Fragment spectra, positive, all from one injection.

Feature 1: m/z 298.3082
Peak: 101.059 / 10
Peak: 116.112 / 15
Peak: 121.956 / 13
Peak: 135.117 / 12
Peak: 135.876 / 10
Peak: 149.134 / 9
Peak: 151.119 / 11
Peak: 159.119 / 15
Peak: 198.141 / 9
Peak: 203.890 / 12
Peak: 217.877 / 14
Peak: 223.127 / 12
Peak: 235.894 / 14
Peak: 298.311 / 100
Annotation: Tentative composition C19H40NO+. Much of the strong signal is not assigned to this ion. It comes off at 12.9 min.

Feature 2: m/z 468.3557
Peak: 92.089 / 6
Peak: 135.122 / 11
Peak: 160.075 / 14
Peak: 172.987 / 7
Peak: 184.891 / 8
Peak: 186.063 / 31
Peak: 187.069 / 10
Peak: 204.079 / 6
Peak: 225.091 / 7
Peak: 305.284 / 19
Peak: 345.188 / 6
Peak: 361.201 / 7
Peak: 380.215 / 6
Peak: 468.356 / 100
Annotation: Unassigned. It comes off at 13.2 min.

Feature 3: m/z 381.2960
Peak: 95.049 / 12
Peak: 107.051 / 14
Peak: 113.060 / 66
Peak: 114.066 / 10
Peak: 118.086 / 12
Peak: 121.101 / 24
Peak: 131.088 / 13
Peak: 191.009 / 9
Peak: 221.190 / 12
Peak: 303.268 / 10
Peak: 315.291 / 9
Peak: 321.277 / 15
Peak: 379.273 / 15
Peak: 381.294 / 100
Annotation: Mass differences fit C2H4O2 to 321.277. Small ions: 118.086 C5H12NO2+. It comes off at 12.4 min.

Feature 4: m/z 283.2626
Peak: 91.057 / 22
Peak: 93.072 / 31
Peak: 95.086 / 52 C7H11+
Peak: 97.065 / 26 C6H9O+
Peak: 107.086 / 67 C8H11+
Peak: 109.102 / 44 C8H13+
Peak: 111.081 / 23 C7H11O+
Peak: 121.102 / 59 C9H13+
Peak: 125.096 / 26 C8H13O+
Peak: 135.117 / 100 C10H15+
Peak: 149.133 / 46 C11H17+
Peak: 153.124 / 24
Peak: 163.147 / 30
Peak: 167.141 / 22
Annotation: Composition C18H35O2+; not identified further. A better scan would help confirm this. Estimated probability 0.95. It comes off at 12.6 min.
Ranked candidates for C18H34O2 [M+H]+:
CC(CCCC(C)(C)O)C1CCC2C(O)CCCC12C 0.06
2-methylpropyl tetradec-7-enoate, CCCCCCC=CCCCCCC(=O)OCC(C)C 0.03
other 0.91

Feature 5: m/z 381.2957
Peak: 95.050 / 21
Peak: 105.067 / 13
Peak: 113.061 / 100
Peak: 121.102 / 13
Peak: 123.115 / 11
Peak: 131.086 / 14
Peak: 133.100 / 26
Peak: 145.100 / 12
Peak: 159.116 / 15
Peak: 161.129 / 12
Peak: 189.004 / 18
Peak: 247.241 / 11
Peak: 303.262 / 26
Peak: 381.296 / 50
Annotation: Small ions: 131.086 C10H11+, 121.102 C9H13+, 113.061 C6H9O2+. It comes off at 12.3 min.

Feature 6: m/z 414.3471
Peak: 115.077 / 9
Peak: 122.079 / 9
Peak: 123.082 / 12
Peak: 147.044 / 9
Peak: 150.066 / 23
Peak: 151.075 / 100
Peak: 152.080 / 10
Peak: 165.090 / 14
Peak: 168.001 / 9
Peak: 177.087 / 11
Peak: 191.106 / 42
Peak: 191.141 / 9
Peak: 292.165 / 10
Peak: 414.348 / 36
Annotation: Tentative formulas, best first: C26H44N3O+ (score 0.17, explains 59%). Small ions: 123.082 C8H11O+. It comes off at 14.2 min.

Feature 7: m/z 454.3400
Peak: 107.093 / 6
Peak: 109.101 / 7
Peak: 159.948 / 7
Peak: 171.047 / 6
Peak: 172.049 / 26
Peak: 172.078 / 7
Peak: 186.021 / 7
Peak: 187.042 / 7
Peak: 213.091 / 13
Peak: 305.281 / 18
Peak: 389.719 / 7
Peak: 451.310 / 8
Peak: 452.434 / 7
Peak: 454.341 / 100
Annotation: Small ions: 109.101 C8H13+. It comes off at 12.8 min.

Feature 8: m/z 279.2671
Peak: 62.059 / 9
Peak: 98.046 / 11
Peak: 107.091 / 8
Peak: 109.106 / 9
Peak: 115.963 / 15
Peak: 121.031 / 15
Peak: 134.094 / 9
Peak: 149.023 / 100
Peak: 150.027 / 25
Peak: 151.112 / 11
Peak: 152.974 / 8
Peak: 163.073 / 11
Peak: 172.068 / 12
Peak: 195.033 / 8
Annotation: Small ions: 62.059 C2H8NO+. It comes off at 12.5 min.

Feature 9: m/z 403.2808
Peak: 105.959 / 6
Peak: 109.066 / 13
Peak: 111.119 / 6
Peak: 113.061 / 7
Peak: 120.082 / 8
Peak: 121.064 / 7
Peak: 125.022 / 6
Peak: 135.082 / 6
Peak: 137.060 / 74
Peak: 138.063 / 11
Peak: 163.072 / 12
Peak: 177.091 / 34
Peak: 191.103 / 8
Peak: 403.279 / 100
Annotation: Small ions: 135.082 C9H11O+, 113.061 C6H9O2+, 109.066 C7H9O+. It comes off at 12.4 min.

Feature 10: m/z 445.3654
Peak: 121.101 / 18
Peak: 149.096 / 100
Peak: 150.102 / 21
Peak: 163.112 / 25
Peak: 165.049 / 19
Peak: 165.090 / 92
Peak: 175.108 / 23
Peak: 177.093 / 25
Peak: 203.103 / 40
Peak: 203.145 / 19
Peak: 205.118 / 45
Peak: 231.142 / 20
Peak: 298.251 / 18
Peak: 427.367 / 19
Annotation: Tentative composition C29H49O3+. Much of the strong signal is not assigned to this ion. It comes off at 12.2 min.

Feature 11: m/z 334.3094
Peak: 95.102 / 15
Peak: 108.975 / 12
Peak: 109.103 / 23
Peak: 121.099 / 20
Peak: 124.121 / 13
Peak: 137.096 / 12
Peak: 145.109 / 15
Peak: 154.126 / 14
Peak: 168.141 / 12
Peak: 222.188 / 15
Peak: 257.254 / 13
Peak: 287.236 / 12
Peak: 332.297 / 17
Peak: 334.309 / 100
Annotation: Tentative composition C22H40NO+. A better scan would help confirm this. Much of the strong signal is not assigned to this ion. It comes off at 12.7 min.

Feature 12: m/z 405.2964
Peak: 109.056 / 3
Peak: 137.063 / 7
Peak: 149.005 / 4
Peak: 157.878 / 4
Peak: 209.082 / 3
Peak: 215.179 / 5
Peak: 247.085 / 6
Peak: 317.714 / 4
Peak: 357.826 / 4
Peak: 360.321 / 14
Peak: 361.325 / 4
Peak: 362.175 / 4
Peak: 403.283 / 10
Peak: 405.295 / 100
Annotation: Unknown. It comes off at 12.6 min.

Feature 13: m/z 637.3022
Peak: 147.116 / 9 C11H15+
Peak: 239.047 / 12
Peak: 335.253 / 6
Peak: 337.022 / 43
Peak: 338.026 / 8
Peak: 393.084 / 43 C15H23O8P2+
Peak: 394.092 / 7
Peak: 469.117 / 10 C21H27O8P2+
Peak: 525.176 / 47 C25H35O8P2+
Peak: 526.184 / 11
Peak: 581.240 / 100 C29H43O8P2+ loss of C4H8
Peak: 582.245 / 30
Peak: 583.243 / 10
Peak: 637.301 / 37 precursor
Annotation: Tentative composition C33H51O8P2+. Estimated probability 0.58. It comes off at 12.3 min.
Ranked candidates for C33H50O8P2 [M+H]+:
CC(C)(C)c1ccc(OP2(=O)OCC3(CO2)COP(=O)(Oc2ccc(C(C)(C)C)cc2C(C)(C)C)OC3)c(C(C)(C)C)c1 0.47
other 0.53

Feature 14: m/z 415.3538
Peak: 111.049 / 10
Peak: 133.105 / 12
Peak: 135.079 / 18 C9H11O+
Peak: 149.096 / 20 C10H13O+
Peak: 151.075 / 100 C9H11O2+
Peak: 152.077 / 10
Peak: 165.090 / 10 C10H13O2+
Peak: 175.108 / 9
Peak: 177.089 / 33
Peak: 191.104 / 15
Peak: 205.120 / 16
Peak: 413.290 / 10
Peak: 413.324 / 18
Peak: 415.350 / 12
Annotation: Tentative composition C28H47O2+. A better scan would help confirm this. Estimated probability 0.78. It comes off at 14.0 min.

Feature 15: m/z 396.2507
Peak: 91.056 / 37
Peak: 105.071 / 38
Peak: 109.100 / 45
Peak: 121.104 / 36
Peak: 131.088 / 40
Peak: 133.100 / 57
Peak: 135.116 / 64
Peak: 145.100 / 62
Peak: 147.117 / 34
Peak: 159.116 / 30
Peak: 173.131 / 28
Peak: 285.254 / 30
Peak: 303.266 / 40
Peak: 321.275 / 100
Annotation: Small ions: 147.117 C11H15+, 105.071 C8H9+. It comes off at 12.1 min.

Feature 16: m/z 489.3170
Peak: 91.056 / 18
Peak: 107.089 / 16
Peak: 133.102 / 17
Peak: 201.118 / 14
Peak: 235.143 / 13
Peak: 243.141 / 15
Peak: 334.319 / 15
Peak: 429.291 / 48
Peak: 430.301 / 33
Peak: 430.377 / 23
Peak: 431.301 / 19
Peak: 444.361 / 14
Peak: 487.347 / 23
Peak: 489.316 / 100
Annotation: Small ions: 133.102 C10H13+. It comes off at 13.2 min.

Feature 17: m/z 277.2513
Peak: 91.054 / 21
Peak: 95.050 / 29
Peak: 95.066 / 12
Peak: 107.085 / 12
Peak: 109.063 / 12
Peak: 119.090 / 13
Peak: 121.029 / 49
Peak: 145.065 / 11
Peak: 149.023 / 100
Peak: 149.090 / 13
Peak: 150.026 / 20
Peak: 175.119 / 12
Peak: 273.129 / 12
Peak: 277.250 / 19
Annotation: Tentative composition C19H33O+. A better scan would help confirm this. Much of the strong signal is not assigned to this ion. It comes off at 12.1 min.

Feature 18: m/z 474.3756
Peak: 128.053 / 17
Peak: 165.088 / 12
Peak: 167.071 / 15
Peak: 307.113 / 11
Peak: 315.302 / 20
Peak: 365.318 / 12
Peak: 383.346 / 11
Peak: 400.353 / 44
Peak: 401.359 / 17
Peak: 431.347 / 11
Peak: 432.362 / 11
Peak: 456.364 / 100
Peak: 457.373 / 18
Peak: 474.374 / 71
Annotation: Mass differences fit H2O to 456.364. It comes off at 14.2 min.

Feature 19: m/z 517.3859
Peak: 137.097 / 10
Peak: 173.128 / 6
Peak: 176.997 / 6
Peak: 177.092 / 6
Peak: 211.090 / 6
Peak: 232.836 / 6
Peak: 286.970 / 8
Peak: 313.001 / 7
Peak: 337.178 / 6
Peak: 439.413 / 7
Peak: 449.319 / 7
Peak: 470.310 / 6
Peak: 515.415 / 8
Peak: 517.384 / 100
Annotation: Tentative composition C32H53O5+. It comes off at 13.4 min.

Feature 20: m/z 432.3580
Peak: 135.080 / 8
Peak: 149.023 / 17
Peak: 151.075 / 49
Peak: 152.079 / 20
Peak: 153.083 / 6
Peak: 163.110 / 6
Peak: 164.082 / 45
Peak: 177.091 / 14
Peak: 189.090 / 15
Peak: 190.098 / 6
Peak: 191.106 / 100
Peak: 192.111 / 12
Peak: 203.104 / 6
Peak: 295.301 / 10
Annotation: Tentative formulas, best first: C26H46N3O2+ (score 0.13, explains 83%). It comes off at 13.5 min.

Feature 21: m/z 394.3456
Peak: 134.096 / 22 C9H12N+
Peak: 135.100 / 1
Peak: 322.252 / 6 C23H32N+ from *C(C)(C)c1ccc(Nc2ccc(C(C)(C)CC(C)(C)C)cc2)cc1
Peak: 323.256 / 5
Peak: 324.263 / 1
Peak: 394.346 / 100 precursor
Annotation: Likely DODPA, CC(C)(C)CC(C)(C)c1ccc(Nc2ccc(C(C)(C)CC(C)(C)C)cc2)cc1 (C28H43N, [M+H]+). Class: Benzene and substituted derivatives. Estimated probability 0.71. It comes off at 14.1 min.
Ranked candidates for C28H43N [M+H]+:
DODPA, CC(C)(C)CC(C)(C)c1ccc(Nc2ccc(C(C)(C)CC(C)(C)C)cc2)cc1 0.71
CCCCCC(C)(C)c1ccc(Nc2ccc(C(C)(C)CCCCC)cc2)cc1 0.12
CCC(C)(C)C(C)(C)c1ccc(Nc2ccc(C(C)(C)C(C)(C)CC)cc2)cc1 0.04
other 0.13

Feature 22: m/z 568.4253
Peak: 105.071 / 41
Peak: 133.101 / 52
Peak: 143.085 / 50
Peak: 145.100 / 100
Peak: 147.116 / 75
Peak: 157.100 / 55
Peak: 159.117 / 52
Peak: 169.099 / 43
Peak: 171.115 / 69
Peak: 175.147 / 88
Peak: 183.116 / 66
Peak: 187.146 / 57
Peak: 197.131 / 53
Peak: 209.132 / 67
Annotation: Small ions: 159.117 C12H15+, 143.085 C11H11+, 133.101 C10H13+, 105.071 C8H9+. It comes off at 13.5 min.

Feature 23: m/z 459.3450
Peak: 119.085 / 8 C9H11+
Peak: 137.094 / 9
Peak: 147.116 / 9 C11H15+
Peak: 149.096 / 14 C10H13O+
Peak: 165.090 / 100 C10H13O2+
Peak: 166.093 / 15
Peak: 189.092 / 8 C12H13O2+
Peak: 191.106 / 13 C12H15O2+
Peak: 203.102 / 10
Peak: 203.145 / 10
Peak: 205.121 / 11 C13H17O2+
Peak: 219.138 / 15 C14H19O2+
Peak: 413.341 / 11 C28H45O2+ loss of CH2O2
Peak: 414.347 / 12
Annotation: Tentative composition C29H47O4+. Estimated probability 0.82. It comes off at 12.7 min.

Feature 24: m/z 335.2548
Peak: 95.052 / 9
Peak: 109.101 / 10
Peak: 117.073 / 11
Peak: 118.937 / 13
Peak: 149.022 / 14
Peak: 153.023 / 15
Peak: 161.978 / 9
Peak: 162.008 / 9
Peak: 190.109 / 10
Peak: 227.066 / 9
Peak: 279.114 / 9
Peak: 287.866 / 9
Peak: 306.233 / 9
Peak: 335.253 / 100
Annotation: Composition C19H36NaO3+; not identified further. This ion alone may not settle the call. It comes off at 12.3 min.

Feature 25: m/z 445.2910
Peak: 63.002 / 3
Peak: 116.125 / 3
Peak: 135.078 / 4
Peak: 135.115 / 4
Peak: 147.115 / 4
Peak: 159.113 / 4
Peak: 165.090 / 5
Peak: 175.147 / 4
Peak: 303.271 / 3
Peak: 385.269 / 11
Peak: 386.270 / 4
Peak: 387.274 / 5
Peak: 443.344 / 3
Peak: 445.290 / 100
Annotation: Mass differences fit C2H4O2 to 385.269. It comes off at 12.8 min.

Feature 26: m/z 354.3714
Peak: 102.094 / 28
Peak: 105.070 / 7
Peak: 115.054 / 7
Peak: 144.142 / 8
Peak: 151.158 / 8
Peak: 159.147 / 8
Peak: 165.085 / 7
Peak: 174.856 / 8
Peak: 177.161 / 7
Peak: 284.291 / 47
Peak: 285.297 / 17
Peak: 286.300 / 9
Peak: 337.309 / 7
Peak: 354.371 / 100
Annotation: C23H48NO+; most likely C23H47NO as [M+H]+. No structure assigned. It comes off at 13.9 min.

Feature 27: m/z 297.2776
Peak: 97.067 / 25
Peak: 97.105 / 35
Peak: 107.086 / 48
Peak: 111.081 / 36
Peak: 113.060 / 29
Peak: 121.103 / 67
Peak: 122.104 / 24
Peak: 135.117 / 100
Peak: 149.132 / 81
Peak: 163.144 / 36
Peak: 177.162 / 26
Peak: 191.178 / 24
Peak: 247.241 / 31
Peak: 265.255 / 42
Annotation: A weak lead: FA 18:1 methyl ester, C19H36O2, [M+H]+. It comes off at 12.1 min.

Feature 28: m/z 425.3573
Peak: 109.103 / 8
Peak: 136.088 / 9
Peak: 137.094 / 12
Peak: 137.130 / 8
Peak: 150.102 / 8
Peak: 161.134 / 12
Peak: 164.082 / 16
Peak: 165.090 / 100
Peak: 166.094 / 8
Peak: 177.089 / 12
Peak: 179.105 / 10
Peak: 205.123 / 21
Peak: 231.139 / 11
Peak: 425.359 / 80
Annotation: Small ions: 161.134 C12H17+. It comes off at 13.8 min.

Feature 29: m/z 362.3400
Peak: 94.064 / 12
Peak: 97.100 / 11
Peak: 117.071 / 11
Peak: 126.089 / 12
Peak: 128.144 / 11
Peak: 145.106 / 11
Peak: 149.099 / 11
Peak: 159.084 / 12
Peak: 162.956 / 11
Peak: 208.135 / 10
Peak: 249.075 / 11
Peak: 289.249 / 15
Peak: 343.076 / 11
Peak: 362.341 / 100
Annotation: Tentative composition C24H44NO+. A better scan would help confirm this. It comes off at 13.3 min.

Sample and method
Species: Homo sapiens
MS platform: maXis
Study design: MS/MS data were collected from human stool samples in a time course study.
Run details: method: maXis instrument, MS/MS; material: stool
Data set: Human Stool Study from Human Stool
